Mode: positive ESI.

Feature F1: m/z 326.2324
strong (>30%): 293.1748 291.1956 [C18H27O3+ (H2O + NH3 lost)] 142.1593 [C9H20N+] 132.1022 [C6H14NO2+] 125.0963 [C8H13O+] 123.0807 [C8H11O+] 121.1013 [C9H13+] 119.0857 [C9H11+] 107.0856 [C8H11+] 99.0441 [C5H7O2+] 95.0855 [C7H11+] 93.0700 [C7H9+] 86.0965 [C5H12N+] 81.0700 [C6H9+] 71.0494 [C4H7O+]
medium (5-30%): 275.1640 273.1852 [C18H25O2+ (2 H2O + NH3 lost)] 209.1179 [C12H17O3+] 195.1021 [C11H15O3+] 167.1067 [C10H15O2+] 163.1118 [C11H15O+] 155.1068 [C9H15O2+] 149.0600 [C9H9O2+] 147.1171 [C11H15+] 135.0808 [C9H11O+] 133.1015 [C10H13+] 127.1120 [C8H15O+] 125.0599 [C7H9O2+] 111.0806 [C7H11O+] 109.1013 [C8H13+] 109.0650 [C7H9O+] 97.0648 [C6H9O+] 95.0492 [C6H7O+] 89.0597 83.0493 [C5H7O+] 59.0496 [C3H7O+]
What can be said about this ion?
Ion formula probably C18H32NO4+. Retention time: 4.0 min.

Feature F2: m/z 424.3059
strong (>30%): 389.2688 [C24H37O4+ (H2O + NH3 lost)] 371.2582 [C24H35O3+ (2 H2O + NH3 lost)] 353.2476 [C24H33O2+ (H9NO3 lost)] 325.2527 [C23H33O+ (CH9NO4 lost)] 307.2421 [C23H31+]
medium (5-30%): 407.2792 [C24H39O5+ (NH3 lost)] 390.2722 372.2617 354.2510 336.2402 335.2370 [C24H31O+ (H11NO4 lost)] 326.2560 317.2265 308.2455 300.1834 243.1380 231.1744 [C16H23O+] 225.1638 [C17H21+] 213.1641 [C16H21+] 211.1485 [C16H19+] 199.1486 [C15H19+] 197.1330 [C15H17+] 161.1326 [C12H17+] 159.1169 [C12H15+] 157.1014 [C12H13+] 147.1171 [C11H15+] 145.1015 [C11H13+] 133.1015 [C10H13+] 121.1014 [C9H13+] 109.1014 [C8H13+] 107.0856 [C8H11+] 105.0700 [C8H9+] 99.0441 [C5H7O2+] 95.0856 [C7H11+] 93.0699 [C7H9+] 81.0701 [C6H9+]
What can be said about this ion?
[M+NH4]+ of C24H38O5, probably 3-alpha-7-beta-12-keto, CC(CCC(=O)O)C1CCC2C3C(O)CC4CC(O)CCC4(C)C3CC(=O)C12C. Class: Steroids and steroid derivatives. Retention time: 3.7 min.
Chance of each structure for C24H38O5 [M+NH4]+: 3-alpha-7-beta-12-keto, CC(CCC(=O)O)C1CCC2C3C(O)CC4CC(O)CCC4(C)C3CC(=O)C12C: 79%; none of these: 21%

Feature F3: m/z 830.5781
strong (>30%): 407.2793 [C24H39O5+] 389.2687 [C24H37O4+] 371.2581 [C24H35O3+] 353.2475 [C24H33O2+] 335.2370 [C24H31O+]
medium (5-30%): 424.3057 [C24H42NO5+] 408.2825 390.2721 372.2617 354.2509 336.2407 317.2265 [C24H29+] 307.2422 [C23H31+] 271.1692 [C18H23O2+] 253.1587 [C18H21O+] 245.1537 [C16H21O2+] 243.1381 [C16H19O2+] 235.1479 [C18H19+]
weak (<5%): 425.3088 325.2526 311.2007 308.2452 297.1854 285.1846 272.1724 246.1569 244.1417 231.1745 227.1428 [C16H19O+] 225.1636 213.1641 209.1331 199.1488 197.1331 145.1014 95.0856
Identity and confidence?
Likely 3-Dehydrocholic acid, CC(CCC(=O)O)C1CCC2C3C(O)CC4CC(=O)CCC4(C)C3CC(O)C12C or a close isomer (C24H38O5, [2M+NH4]+). This ion alone may not settle the call. Retention time: 4.0 min.

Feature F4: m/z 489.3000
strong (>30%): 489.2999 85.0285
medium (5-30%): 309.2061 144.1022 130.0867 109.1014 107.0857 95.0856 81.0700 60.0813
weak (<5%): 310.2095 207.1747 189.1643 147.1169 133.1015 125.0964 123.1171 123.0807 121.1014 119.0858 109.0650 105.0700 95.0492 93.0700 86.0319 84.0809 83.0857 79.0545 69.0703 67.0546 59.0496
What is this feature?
By mass alone: 144.1022 C7H14NO2+, 130.0867 C6H12NO2+, 109.1014 C8H13+, 107.0857 C8H11+, 95.0856 C7H11+, 85.0285 C4H5O2+, 81.0700 C6H9+, 60.0813 C3H10N+. Often a marker: 85.0285 (the acylcarnitine marker); isomers are possible. Retention time: 3.8 min.

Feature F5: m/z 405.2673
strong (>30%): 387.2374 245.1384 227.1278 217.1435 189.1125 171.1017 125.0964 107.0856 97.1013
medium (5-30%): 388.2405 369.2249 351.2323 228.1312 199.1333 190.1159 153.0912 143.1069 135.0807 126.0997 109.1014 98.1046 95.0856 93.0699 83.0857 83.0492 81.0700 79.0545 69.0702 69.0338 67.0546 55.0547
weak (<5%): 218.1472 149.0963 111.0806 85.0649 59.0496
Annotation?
By mass alone: 171.1017 C9H15O3+, 153.0912 C9H13O2+, 143.1069 C8H15O2+, 135.0807 C9H11O+, 125.0964 C8H13O+, 109.1014 C8H13+, 107.0856 C8H11+, 97.1013 C7H13+, 95.0856 C7H11+, 93.0699 C7H9+, 83.0857 C6H11+, 83.0492 C5H7O+, 81.0700 C6H9+, 79.0545 C6H7+, 69.0702 C5H9+, 69.0338 C4H5O+, 67.0546 C5H7+, 55.0547 C4H7+. Candidate ion formulas, none certain: C21H41O5S+ (score 0.41, explains 84%). Retention time: 3.9 min.

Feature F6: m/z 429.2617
strong (>30%): 429.2608 [precursor] 377.2327 [C22H33O5+ (C2H5Na lost)] 211.1333 [C12H19O3+] 209.1176 [C12H17O3+] 165.0912 [C10H13O2+] 162.1127 155.1068 [C9H15O2+] 153.0913 [C9H13O2+] 149.0963 [C10H13O+] 143.1069 [C8H15O2+] 133.1016 [C10H13+] 127.1120 [C8H15O+] 127.0757 [C7H11O2+] 125.0964 [C8H13O+] 121.1015 [C9H13+] 119.0859 [C9H11+] 109.1014 [C8H13+] 109.0650 [C7H9O+] 107.0857 [C8H11+] 99.0442 [C5H7O2+] 93.0700 [C7H9+] 85.0650 [C5H9O+] 81.0701 [C6H9+]
medium (5-30%): 395.2432 377.2692 [C23H37O4+ (CHNaO lost)] 180.1025 167.1069 [C10H15O2+] 159.1169 [C12H15+] 147.1172 [C11H15+] 145.1015 [C11H13+] 137.0966 [C9H13O+] 135.0807 [C9H11O+] 123.0806 [C8H11O+] 97.0649 [C6H9O+] 95.0857 [C7H11+] 71.0495 [C4H7O+]
What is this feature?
Likely formula C24H38O5 ([M+Na]+, ion C24H38NaO5+). This ion alone may not settle the call. Retention time: 3.7 min.

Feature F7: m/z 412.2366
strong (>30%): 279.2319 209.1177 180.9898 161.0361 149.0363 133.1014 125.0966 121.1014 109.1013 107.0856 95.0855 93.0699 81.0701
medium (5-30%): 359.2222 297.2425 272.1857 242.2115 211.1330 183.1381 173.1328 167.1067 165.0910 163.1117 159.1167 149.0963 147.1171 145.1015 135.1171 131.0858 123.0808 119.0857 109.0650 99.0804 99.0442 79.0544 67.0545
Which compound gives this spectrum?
By mass alone: 173.1328 C13H17+, 163.1117 C11H15O+, 159.1167 C12H15+, 149.0963 C10H13O+, 147.1171 C11H15+, 145.1015 C11H13+, 135.1171 C10H15+, 133.1014 C10H13+, 131.0858 C10H11+, 125.0966 C8H13O+, 123.0808 C8H11O+, 121.1014 C9H13+, 119.0857 C9H11+, 109.1013 C8H13+, 109.0650 C7H9O+, 107.0856 C8H11+, 99.0804 C6H11O+, 99.0442 C5H7O2+, 95.0855 C7H11+, 93.0699 C7H9+, 81.0701 C6H9+, 79.0544 C6H7+, 67.0545 C5H7+. Retention time: 4.2 min.

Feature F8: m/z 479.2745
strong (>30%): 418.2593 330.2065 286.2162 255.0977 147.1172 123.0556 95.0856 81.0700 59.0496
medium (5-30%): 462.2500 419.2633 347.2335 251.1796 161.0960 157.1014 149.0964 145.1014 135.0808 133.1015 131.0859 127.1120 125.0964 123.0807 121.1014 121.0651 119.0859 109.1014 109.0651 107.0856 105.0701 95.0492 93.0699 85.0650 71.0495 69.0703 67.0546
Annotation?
Neutral losses: C5H8O4 to 347.2335. Candidate ion formulas, none certain: C25H39N2O7+ (score 0.52, explains 100%). If C25H39N2O7+: fragment formulas: 462.2500 C25H36NO7+, 418.2593 C24H36NO5+, 347.2335 C20H31N2O3+, 330.2065 C20H28NO3+, 286.2162 C19H28NO+, 255.0977 C11H15N2O5+, 251.1796 C19H23+, 161.0960 C11H13O+, 157.1014 C12H13+, 149.0964 C10H13O+, 147.1172 C11H15+, 145.1014 C11H13+, 135.0808 C9H11O+, 133.1015 C10H13+, 131.0859 C10H11+, 127.1120 C8H15O+, 125.0964 C8H13O+, 123.0807 C8H11O+, 123.0556 C6H7N2O+, 121.1014 C9H13+, 121.0651 C8H9O+, 119.0859 C9H11+, 109.1014 C8H13+, 109.0651 C7H9O+, 107.0856 C8H11+, 105.0701 C8H9+, 95.0856 C7H11+, 95.0492 C6H7O+, 93.0699 C7H9+, 85.0650 C5H9O+, 81.0700 C6H9+, 71.0495 C4H7O+, 69.0703 C5H9+, 67.0546 C5H7+, 59.0496 C3H7O+. Retention time: 4.1 min.

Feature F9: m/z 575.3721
strong (>30%): 504.3148 [C29H46NO4S+ (H9NO3 lost)] 379.2992 227.1795 [C17H23+] 159.1168 [C12H15+] 145.1014 [C11H13+] 126.0223 [C2H8NO3S+] 125.0964 [C8H13O+] 109.1015 [C8H13+] 107.0858 [C8H11+] 97.1013 [C7H13+] 95.0856 [C7H11+] 81.0700 [C6H9+] 59.0496 [C3H7O+]
medium (5-30%): 522.3266 [C29H48NO5S+ (2 H2O + NH3 lost)] 505.3180 255.2108 [C19H27+] 253.1951 [C19H25+] 213.1641 [C16H21+] 199.1488 [C15H19+] 185.1331 [C14H17+] 180.1024 [C10H14NO2+] 173.1327 [C13H17+] 171.1169 [C13H15+] 153.0910 [C9H13O2+] 149.0963 [C10H13O+] 147.1170 [C11H15+] 143.1070 [C8H15O2+] 133.1016 [C10H13+] 127.1120 [C8H15O+] 121.1014 [C9H13+] 119.0858 [C9H11+] 105.0700 [C8H9+] 97.0649 [C6H9O+] 95.0492 [C6H7O+] 93.0699 [C7H9+] 71.0495 [C4H7O+]
What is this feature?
[M+NH4]+ of C29H51NO7S; a weak lead is CC(CCCC(C)C1CCC2C3C(O)CC4CC(O)CCC4(C)C3CC(O)C12C)C(=O)NCCS(=O)(=O)O or something close to it. Class: Steroids and steroid derivatives. Retention time: 4.1 min.
Chance of each structure for C29H51NO7S [M+NH4]+: CC(CCCC(C)C1CCC2C3C(O)CC4CC(O)CCC4(C)C3CC(O)C12C)C(=O)NCCS(=O)(=O)O: 25%; none of these: 75%

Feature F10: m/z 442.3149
strong (>30%): 371.2580 [C24H35O3+ (H9NO3 lost)] 353.2475 [C24H33O2+ (H11NO4 lost)] 125.0963 [C8H13O+] 107.0856 [C8H11+] 99.0441 [C5H7O2+] 95.0855 [C7H11+] 81.0700 [C6H9+] 59.0496 [C3H7O+]
medium (5-30%): 389.2685 [C24H37O4+ (2 H2O + NH3 lost)] 372.2612 272.1281 255.2107 165.0912 [C10H13O2+] 159.1170 [C12H15+] 153.0911 [C9H13O2+] 149.0964 [C10H13O+] 147.1171 [C11H15+] 145.1015 [C11H13+] 143.1068 [C8H15O2+] 135.0806 [C9H11O+] 133.1015 [C10H13+] 127.1119 [C8H15O+] 127.0756 [C7H11O2+] 125.0601 [C7H9O2+] 123.0806 [C8H11O+] 121.1013 [C9H13+] 119.0857 [C9H11+] 117.0912 [C6H13O2+] 109.1013 [C8H13+] 109.0649 [C7H9O+] 105.0700 [C8H9+] 95.0492 [C6H7O+] 93.0699 [C7H9+] 85.0650 [C5H9O+] 83.0493 [C5H7O+] 71.0495 [C4H7O+]
What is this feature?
Ion formula probably C24H44NO6+. This ion alone may not settle the call. Retention time: 3.7 min.

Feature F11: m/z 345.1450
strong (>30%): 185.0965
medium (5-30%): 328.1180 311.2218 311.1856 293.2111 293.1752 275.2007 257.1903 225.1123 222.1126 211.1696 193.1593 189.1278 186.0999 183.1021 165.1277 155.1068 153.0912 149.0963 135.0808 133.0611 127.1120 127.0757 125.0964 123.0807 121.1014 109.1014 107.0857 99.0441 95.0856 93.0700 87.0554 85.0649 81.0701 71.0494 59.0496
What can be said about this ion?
Candidate ion formulas, none certain: C18H21N2O5+ (score 0.73, explains 72%). The first would be C18H20N2O5 as [M+H]+. If C18H21N2O5+: assigned ions: 328.1180 C18H18NO5+, 225.1123 C12H17O4+, 222.1126 C12H16NO3+, 189.1278 C13H17O+, 185.0965 C13H13O+, 183.1021 C10H15O3+, 165.1277 C11H17O+, 155.1068 C9H15O2+, 153.0912 C9H13O2+, 149.0963 C10H13O+, 135.0808 C9H11O+, 133.0611 C4H9N2O3+, 127.1120 C8H15O+, 127.0757 C7H11O2+, 125.0964 C8H13O+, 123.0807 C8H11O+, 121.1014 C9H13+, 109.1014 C8H13+, 107.0857 C8H11+, 99.0441 C5H7O2+, 95.0856 C7H11+, 93.0700 C7H9+, 87.0554 C3H7N2O+, 85.0649 C5H9O+, 81.0701 C6H9+, 71.0494 C4H7O+, 59.0496 C3H7O+. Retention time: 3.5 min.

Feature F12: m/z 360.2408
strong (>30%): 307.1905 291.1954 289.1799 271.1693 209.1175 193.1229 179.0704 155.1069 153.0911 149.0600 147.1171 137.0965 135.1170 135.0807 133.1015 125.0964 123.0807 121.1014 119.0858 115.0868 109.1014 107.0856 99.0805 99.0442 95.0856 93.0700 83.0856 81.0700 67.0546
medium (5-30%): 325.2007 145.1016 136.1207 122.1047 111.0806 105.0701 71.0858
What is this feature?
By mass alone: 155.1069 C9H15O2+, 147.1171 C11H15+, 145.1016 C11H13+, 137.0965 C9H13O+, 135.1170 C10H15+, 135.0807 C9H11O+, 133.1015 C10H13+, 125.0964 C8H13O+, 123.0807 C8H11O+, 121.1014 C9H13+, 119.0858 C9H11+, 115.0868 C5H11N2O+, 111.0806 C7H11O+, 109.1014 C8H13+, 107.0856 C8H11+, 105.0701 C8H9+, 99.0805 C6H11O+, 99.0442 C5H7O2+, 95.0856 C7H11+, 93.0700 C7H9+, 83.0856 C6H11+, 81.0700 C6H9+, 71.0858 C5H11+, 67.0546 C5H7+. Retention time: 4.2 min.

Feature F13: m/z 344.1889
strong (>30%): 241.2358 240.2323 [C15H30NO+]
medium (5-30%): 344.1893 [precursor] 291.1956 263.2008 [C17H27O2+ (H3NO2S lost)] 133.1016 [C10H13+] 125.0964 [C8H13O+] 121.1015 [C9H13+] 109.1014 [C8H13+] 107.0857 [C8H11+] 95.0856 [C7H11+] 93.0700 [C7H9+] 89.0598 81.0701 [C6H9+] 69.0702 [C5H9+]
weak (<5%): 292.1985 273.1850 242.2389 209.1362 [C13H21S+] 163.1117 147.1172 145.1015 137.0966 135.1171 133.0863 123.0807 [C8H11O+] 119.0859 111.0807 105.0700 97.1013 [C7H13+] 85.0649 83.0857 [C6H11+] 79.0545 71.0859 [C5H11+] 67.0546 57.0704
What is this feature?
Ion formula probably C17H30NO4S+. The call may need more than this one scan. Retention time: 4.2 min.

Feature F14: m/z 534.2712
strong (>30%): 245.1172 [C15H17O3+] 199.1123 [C14H15O+] 185.0965 [C13H13O+] 171.1169 [C13H15+] 137.0965 [C9H13O+] 135.1171 [C10H15+] 109.0652 [C7H9O+] 107.0857 [C8H11+] 95.0492 [C6H7O+]
medium (5-30%): 379.1910 351.1962 [C23H27O3+] 237.1277 [C17H17O+] 223.1120 [C16H15O+] 189.1277 [C13H17O+] 187.1122 [C13H15O+] 183.1174 [C14H15+] 179.1070 [C11H15O2+] 177.0913 [C11H13O2+] 173.0965 [C12H13O+] 165.0914 [C10H13O2+] 161.0964 [C11H13O+] 153.0912 [C9H13O2+] 149.0965 [C10H13O+] 147.1172 [C11H15+] 145.1016 [C11H13+] 135.0809 [C9H11O+] 133.1015 [C10H13+] 131.0859 [C10H11+] 125.0964 [C8H13O+] 121.1015 [C9H13+] 119.0858 [C9H11+] 109.1014 [C8H13+] 107.0492 [C7H7O+] 95.0855 [C7H11+] 93.0699 [C7H9+] 81.0700 [C6H9+]
What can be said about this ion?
Likely formula C28H36O9 ([M+NH4]+, ion C28H40NO9+). A better scan would help confirm this. Retention time: 4.1 min.

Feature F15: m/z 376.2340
strong (>30%): 153.0912 [C9H13O2+] 135.0808 [C9H11O+] 125.0964 [C8H13O+] 111.0806 [C7H11O+] 109.0650 [C7H9O+] 107.0857 [C8H11+] 95.0856 [C7H11+] 95.0492 [C6H7O+] 93.0700 [C7H9+] 86.0602 81.0700 [C6H9+] 59.0496 [C3H7O+]
medium (5-30%): 189.1126 [C9H17O4+] 173.0812 [C8H13O4+] 171.1017 [C9H15O3+] 167.1066 [C10H15O2+] 165.0913 [C10H13O2+] 155.1069 [C9H15O2+] 155.0704 [C8H11O3+] 149.0962 [C10H13O+] 137.0601 [C8H9O2+] 133.1015 [C10H13+] 127.1120 [C8H15O+] 127.0756 [C7H11O2+] 123.0807 [C8H11O+] 121.1014 [C9H13+] 119.0857 [C9H11+] 113.0600 [C6H9O2+] 109.1014 [C8H13+] 99.0806 [C6H11O+] 99.0441 [C5H7O2+] 97.0649 [C6H9O+] 85.0649 [C5H9O+] 83.0493 [C5H7O+] 71.0494 [C4H7O+] 67.0546 [C5H7+]
Annotation?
Ion formula probably C18H34NO7+. A better scan would help confirm this. Retention time: 3.6 min.

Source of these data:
Sample origin: Homo sapiens
MS platform: Q Exactive
Study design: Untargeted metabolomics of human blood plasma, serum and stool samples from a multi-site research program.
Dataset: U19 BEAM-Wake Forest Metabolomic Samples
